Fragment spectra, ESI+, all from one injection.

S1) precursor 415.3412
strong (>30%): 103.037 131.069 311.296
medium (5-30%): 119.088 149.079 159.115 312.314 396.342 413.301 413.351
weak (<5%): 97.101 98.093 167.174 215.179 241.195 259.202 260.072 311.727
Tentative composition C24H47O5+. tR 8.7 min.
Peak formulas, by exact mass: 97.101 C7H13+ | 131.069 C6H11O3+ | 215.179 C16H23+ | 311.296 C20H39O2+

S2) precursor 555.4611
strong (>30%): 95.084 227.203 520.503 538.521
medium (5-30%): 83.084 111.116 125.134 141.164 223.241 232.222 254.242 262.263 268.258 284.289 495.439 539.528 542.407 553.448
Tentative composition C33H63O6+. Much of the strong signal is not assigned to this ion. tR 9.4 min.

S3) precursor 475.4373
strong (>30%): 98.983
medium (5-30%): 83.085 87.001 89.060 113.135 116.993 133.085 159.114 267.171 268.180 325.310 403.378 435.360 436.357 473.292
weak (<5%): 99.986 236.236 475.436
Low-mass fragments fit 89.060 C4H9O2+, 83.085 C6H11+. No formula scored well. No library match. tR 8.9 min.

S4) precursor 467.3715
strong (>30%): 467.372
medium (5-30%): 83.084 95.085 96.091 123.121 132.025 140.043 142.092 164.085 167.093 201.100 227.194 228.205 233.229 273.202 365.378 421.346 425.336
Low-mass fragments fit 95.085 C7H11+, 83.084 C6H11+. No formula scored well. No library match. tR 9.1 min.

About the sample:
Sample origin: Homo sapiens
MS platform: maXis
Study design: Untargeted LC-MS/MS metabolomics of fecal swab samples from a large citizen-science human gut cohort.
Material: feces
Extract: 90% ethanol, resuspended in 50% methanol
Clinical group: healthy
Project: AmericanGut3K dataset
